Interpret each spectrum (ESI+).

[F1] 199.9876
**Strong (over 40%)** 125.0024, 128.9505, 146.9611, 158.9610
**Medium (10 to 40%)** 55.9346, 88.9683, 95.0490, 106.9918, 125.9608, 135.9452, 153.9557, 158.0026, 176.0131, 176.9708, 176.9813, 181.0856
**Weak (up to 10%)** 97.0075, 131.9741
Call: Likely iron adduct ion: FeC5H8N2O3+. (p = 0.95). Eluted at 2.0 min.

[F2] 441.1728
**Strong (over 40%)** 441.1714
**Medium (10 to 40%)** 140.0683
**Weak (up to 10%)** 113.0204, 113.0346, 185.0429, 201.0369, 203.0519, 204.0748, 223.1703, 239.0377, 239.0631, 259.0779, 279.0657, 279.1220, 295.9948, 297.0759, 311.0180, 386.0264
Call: Composition C19H30NaO10+; not identified further. Eluted at 2.2 min.

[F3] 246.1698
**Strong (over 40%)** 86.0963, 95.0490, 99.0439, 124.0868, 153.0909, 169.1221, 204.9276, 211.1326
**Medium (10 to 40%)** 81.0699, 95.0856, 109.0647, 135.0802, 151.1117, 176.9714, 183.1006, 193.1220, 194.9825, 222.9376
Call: Composition C12H24NO4+; not identified further. (p = 1.00). Eluted at 2.2 min.
Peak assignments: m/z 81.0699 C6H9+ | m/z 95.0490 C6H7O+ | m/z 95.0856 C7H11+ | m/z 99.0439 C5H7O2+ | m/z 109.0647 C7H9O+ | m/z 135.0802 C9H11O+ | m/z 151.1117 C10H15O+ loss of C2H9NO3 | m/z 153.0909 C9H13O2+ loss of C3H11NO2 | m/z 169.1221 C10H17O2+ loss of C2H7NO2 | m/z 183.1006 C10H15O3+ loss of C2H9NO | m/z 193.1220 C12H17O2+ loss of 2 H2O + NH3 | m/z 211.1326 C12H19O3+ loss of H2O + NH3

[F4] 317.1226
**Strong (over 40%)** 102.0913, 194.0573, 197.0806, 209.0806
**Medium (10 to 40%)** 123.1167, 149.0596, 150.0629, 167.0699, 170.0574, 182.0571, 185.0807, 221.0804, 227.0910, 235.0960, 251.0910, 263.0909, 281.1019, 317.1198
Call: Ion C14H21O8+, likely [M+H]+ of C14H20O8; structure open. (p = 0.96). Eluted at 2.3 min.
Peak assignments: m/z 123.1167 C9H15+ | m/z 149.0596 C9H9O2+ | m/z 167.0699 C9H11O3+ | m/z 170.0574 C8H10O4+• | m/z 182.0571 C9H10O4+• | m/z 185.0807 C9H13O4+ | m/z 194.0573 C10H10O4+• | m/z 197.0806 C10H13O4+ | m/z 209.0806 C11H13O4+ | m/z 221.0804 C12H13O4+ loss of C2H8O4 | m/z 227.0910 C11H15O5+ loss of C3H6O3 | m/z 235.0960 C13H15O4+ loss of CH6O4 | m/z 251.0910 C13H15O5+ loss of CH6O3 | m/z 263.0909 C14H15O5+ loss of 3 H2O | m/z 281.1019 C14H17O6+ loss of 2 H2O | m/z 317.1198 C14H21O8+ (precursor)

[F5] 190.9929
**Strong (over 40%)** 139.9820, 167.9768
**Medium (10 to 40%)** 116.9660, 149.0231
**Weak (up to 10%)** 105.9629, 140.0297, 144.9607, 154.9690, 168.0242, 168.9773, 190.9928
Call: Likely inorganic or metal-containing ion. (p = 0.80). Eluted at 2.0 min.

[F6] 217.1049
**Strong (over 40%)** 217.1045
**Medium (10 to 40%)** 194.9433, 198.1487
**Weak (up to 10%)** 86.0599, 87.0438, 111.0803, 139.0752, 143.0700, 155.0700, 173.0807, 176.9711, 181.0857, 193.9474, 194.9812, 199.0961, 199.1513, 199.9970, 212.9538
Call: Best ion formula, uncertain: C9H14N4NaO+. This scan alone may not settle the call. Eluted at 2.0 min.

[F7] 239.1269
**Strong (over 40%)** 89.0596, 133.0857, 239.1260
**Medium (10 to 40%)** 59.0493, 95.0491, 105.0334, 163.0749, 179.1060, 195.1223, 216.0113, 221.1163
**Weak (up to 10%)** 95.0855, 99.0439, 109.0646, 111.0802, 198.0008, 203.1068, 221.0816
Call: Ion C13H19O4+, likely [M+H]+ of C13H18O4; structure open. (p = 0.81). Eluted at 2.2 min.
Peak assignments: m/z 59.0493 C3H7O+ | m/z 89.0596 C4H9O2+ | m/z 95.0491 C6H7O+ | m/z 95.0855 C7H11+ | m/z 99.0439 C5H7O2+ | m/z 105.0334 C7H5O+ | m/z 109.0646 C7H9O+ | m/z 111.0802 C7H11O+ | m/z 133.0857 C6H13O3+ | m/z 163.0749 C10H11O2+ loss of C3H8O2 | m/z 179.1060 C11H15O2+ loss of C2H4O2 | m/z 203.1068 C13H15O2+ loss of 2 H2O | m/z 221.1163 C13H17O3+ loss of H2O | m/z 239.1260 C13H19O4+ (precursor)

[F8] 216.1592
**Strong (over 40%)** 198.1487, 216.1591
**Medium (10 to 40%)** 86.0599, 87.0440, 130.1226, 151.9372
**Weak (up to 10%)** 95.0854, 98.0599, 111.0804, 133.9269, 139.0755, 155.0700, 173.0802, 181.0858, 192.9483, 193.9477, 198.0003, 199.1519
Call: Ion C11H22NO3+, likely [M+H]+ of C11H21NO3; structure open. (p = 0.86). Eluted at 2.2 min.
Peak assignments: m/z 86.0599 C4H8NO+ | m/z 87.0440 C4H7O2+ | m/z 95.0854 C7H11+ | m/z 98.0599 C5H8NO+ | m/z 111.0804 C7H11O+ | m/z 130.1226 C7H16NO+ loss of C4H6O2 | m/z 139.0755 C8H11O2+ loss of C3H11NO | m/z 198.1487 C11H20NO2+ loss of H2O | m/z 216.1591 C11H22NO3+ (precursor)

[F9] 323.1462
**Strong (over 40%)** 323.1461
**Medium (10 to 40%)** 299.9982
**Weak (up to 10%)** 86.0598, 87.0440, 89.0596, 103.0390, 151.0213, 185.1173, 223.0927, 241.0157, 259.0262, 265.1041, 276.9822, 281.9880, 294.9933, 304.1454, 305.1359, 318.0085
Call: Ion C15H24NaO6+, likely [M+Na]+ of C15H24O6; structure open. Eluted at 2.1 min.

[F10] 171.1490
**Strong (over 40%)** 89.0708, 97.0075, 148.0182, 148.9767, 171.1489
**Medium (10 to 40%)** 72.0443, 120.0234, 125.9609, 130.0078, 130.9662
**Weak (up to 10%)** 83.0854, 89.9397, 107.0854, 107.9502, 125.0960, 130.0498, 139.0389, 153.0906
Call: Composition C9H19N2O+; not identified further. This scan alone may not settle the call. Much of the strong signal is not assigned to this ion. Eluted at 2.0 min.

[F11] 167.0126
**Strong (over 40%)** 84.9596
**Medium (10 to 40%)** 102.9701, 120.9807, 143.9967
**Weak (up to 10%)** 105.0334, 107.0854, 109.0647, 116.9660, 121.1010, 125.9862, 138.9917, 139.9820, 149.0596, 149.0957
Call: Likely inorganic or metal-containing ion. (p = 0.80). Eluted at 2.0 min.

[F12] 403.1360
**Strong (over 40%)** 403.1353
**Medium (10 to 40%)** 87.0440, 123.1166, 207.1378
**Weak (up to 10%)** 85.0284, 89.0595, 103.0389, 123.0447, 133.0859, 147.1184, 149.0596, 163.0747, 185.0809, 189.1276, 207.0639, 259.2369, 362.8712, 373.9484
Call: Best ion formula, uncertain: C19H24NaO8+. This scan alone may not settle the call. (p = 0.78). Eluted at 2.1 min.
Peak assignments: m/z 85.0284 C4H5O2+ | m/z 87.0440 C4H7O2+ | m/z 89.0595 C4H9O2+ | m/z 103.0389 C4H7O3+ | m/z 123.0447 C7H7O2+ | m/z 123.1166 C9H15+ | m/z 133.0859 C6H13O3+ | m/z 149.0596 C9H9O2+ | m/z 163.0747 C10H11O2+ | m/z 185.0809 C9H13O4+ | m/z 189.1276 C13H17O+ | m/z 207.1378 C13H19O2+ | m/z 403.1353 C19H24NaO8+ (precursor)

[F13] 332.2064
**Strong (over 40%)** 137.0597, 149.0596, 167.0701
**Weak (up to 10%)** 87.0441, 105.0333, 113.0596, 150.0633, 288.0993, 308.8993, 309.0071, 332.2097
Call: Ion C16H30NO6+, likely [M+NH4]+ of C16H26O6; structure open. This scan alone may not settle the call. (p = 0.72). Eluted at 2.0 min.
Peak assignments: m/z 87.0441 C4H7O2+ | m/z 105.0333 C7H5O+ | m/z 113.0596 C6H9O2+ | m/z 137.0597 C8H9O2+ | m/z 149.0596 C9H9O2+ | m/z 167.0701 C9H11O3+ | m/z 332.2097 C16H30NO6+ (precursor)

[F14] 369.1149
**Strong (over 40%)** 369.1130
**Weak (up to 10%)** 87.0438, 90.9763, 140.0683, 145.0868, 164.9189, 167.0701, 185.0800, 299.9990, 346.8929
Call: Best ion formula, uncertain: C15H22NaO9+. This scan alone may not settle the call. Eluted at 2.0 min.

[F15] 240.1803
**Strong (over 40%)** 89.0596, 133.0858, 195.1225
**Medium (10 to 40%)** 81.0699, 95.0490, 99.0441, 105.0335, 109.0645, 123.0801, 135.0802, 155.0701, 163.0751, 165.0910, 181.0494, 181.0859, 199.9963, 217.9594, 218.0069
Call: Ion C10H26NO5+, likely [M+NH4]+ of C10H22O5; structure open. This scan alone may not settle the call. (p = 0.87). Eluted at 2.1 min.
Ranked candidates for C10H22O5 [M+NH4]+: 0.26 3,6,9,12-Tetraoxatetradecan-1-ol, CCOCCOCCOCCOCCO | 0.74 other
Peak assignments: m/z 81.0699 C6H9+ | m/z 89.0596 C4H9O2+ | m/z 95.0490 C6H7O+ | m/z 99.0441 C5H7O2+ | m/z 109.0645 C7H9O+ | m/z 123.0801 C8H11O+ | m/z 195.1225 C8H19O5+ loss of C2H7N

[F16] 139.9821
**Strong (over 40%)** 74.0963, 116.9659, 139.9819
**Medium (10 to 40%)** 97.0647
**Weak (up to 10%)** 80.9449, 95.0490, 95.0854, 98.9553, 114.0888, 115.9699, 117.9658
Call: Likely inorganic or metal-containing ion. This scan alone may not settle the call. (p = 0.78). Eluted at 2.0 min.

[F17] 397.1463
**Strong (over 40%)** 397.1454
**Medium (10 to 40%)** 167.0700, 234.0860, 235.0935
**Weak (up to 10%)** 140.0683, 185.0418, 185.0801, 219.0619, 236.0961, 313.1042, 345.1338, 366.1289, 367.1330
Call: [M+Na]+ of C17H26O9; a weak lead is Dihydrosyringin, COc1cc(CCCO)cc(OC)c1OC1OC(CO)C(O)C(O)C1O or something close to it. (p = 0.51). Eluted at 2.2 min.
Ranked candidates for C17H26O9 [M+Na]+: 0.41 Dihydrosyringin, COc1cc(CCCO)cc(OC)c1OC1OC(CO)C(O)C(O)C1O | 0.59 other
Peak assignments: m/z 167.0700 C9H11O3+ | m/z 185.0418 C6H10NaO5+ | m/z 219.0619 C10H12NaO4+ | m/z 234.0860 C11H15NaO4+• | m/z 235.0935 C11H16NaO4+ | m/z 397.1454 C17H26NaO9+ (precursor)

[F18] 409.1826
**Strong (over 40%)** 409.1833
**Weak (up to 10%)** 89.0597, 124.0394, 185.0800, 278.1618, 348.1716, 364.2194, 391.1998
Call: Best ion formula, uncertain: C16H34KO9+. This ion alone may not settle the call. Eluted at 2.2 min.

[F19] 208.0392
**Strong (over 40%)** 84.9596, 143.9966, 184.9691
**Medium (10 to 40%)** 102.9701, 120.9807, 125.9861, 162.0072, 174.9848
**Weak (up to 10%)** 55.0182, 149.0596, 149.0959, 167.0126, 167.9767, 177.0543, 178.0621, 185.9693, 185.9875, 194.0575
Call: By mass alone: 55.0182 C3H3O+. Eluted at 2.1 min.

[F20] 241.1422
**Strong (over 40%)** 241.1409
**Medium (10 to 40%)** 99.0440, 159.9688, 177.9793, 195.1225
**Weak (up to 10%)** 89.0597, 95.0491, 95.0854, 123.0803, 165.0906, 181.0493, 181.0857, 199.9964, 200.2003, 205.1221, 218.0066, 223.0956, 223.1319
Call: Neutral losses: H2O to 223.1319, 2 H2O to 205.1221, C6H10O4 to 95.0854. By mass alone: 123.0803 C8H11O+, 99.0440 C5H7O2+, 95.0854 C7H11+, 95.0491 C6H7O+, 89.0597 C4H9O2+. Eluted at 2.2 min.

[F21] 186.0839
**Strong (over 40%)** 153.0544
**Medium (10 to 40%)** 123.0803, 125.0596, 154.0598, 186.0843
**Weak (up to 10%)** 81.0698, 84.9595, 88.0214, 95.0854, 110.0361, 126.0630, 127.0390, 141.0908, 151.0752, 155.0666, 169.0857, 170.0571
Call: Ion C9H13O4+, likely [M+H]+ of C9H12O4; structure open. The selected precursor is its M+1 isotope peak. (p = 0.92). Eluted at 2.0 min.

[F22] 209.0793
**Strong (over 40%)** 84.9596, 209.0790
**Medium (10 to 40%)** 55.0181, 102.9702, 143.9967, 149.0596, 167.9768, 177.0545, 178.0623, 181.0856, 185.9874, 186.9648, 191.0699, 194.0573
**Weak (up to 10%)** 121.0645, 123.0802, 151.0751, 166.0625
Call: By mass alone: 123.0802 C8H11O+, 121.0645 C8H9O+, 55.0181 C3H3O+. Eluted at 2.2 min.

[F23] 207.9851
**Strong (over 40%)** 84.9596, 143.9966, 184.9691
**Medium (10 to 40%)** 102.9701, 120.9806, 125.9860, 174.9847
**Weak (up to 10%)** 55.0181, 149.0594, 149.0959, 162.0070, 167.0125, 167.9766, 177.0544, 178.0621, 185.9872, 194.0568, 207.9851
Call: Likely calcium adduct ion: CaC6H6N3OS+. (p = 0.61). Eluted at 2.1 min.

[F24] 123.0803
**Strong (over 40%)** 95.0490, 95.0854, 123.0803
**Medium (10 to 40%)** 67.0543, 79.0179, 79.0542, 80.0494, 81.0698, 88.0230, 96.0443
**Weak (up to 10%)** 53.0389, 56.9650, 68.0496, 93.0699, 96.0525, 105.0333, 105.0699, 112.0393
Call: Ion C8H11O+, likely [M+H]+ of C8H10O; structure open. (p = 0.85). Eluted at 2.1 min.
Ranked candidates for C8H10O [M+H]+: 0.06 4-Ethylphenol, CCc1ccc(O)cc1 | 0.03 2-Phenylethanol, OCCc1ccccc1 | 0.03 2-Ethylphenol, CCc1ccccc1O | 0.88 other
Peak assignments: m/z 67.0543 C5H7+ loss of C3H4O | m/z 79.0179 C5H3O+ loss of C3H8 | m/z 79.0542 C6H7+ loss of C2H4O | m/z 81.0698 C6H9+ loss of C2H2O | m/z 93.0699 C7H9+ loss of CH2O | m/z 95.0490 C6H7O+ loss of C2H4 | m/z 95.0854 C7H11+ loss of CO | m/z 105.0699 C8H9+ loss of H2O | m/z 123.0803 C8H11O+ (precursor)

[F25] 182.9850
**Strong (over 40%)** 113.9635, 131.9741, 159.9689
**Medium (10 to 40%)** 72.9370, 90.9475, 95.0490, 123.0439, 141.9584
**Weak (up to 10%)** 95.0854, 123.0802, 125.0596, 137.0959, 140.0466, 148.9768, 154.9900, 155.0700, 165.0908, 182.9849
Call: Likely iron adduct ion: FeC5H7N2O2+. This scan alone may not settle the call. (p = 0.86). Eluted at 2.0 min.

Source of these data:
Source given for the study: built environment
Instrument: Q Exactive
Preparation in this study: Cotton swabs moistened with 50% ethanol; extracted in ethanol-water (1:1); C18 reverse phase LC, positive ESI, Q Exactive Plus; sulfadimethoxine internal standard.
Method: C18 positive ESI Q Exactive Plus
Setting: research building
Extract: 50% ethanol
Material: linoleum surface swab
Surface location: floor_Office
Data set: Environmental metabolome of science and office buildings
Keywords: built environment
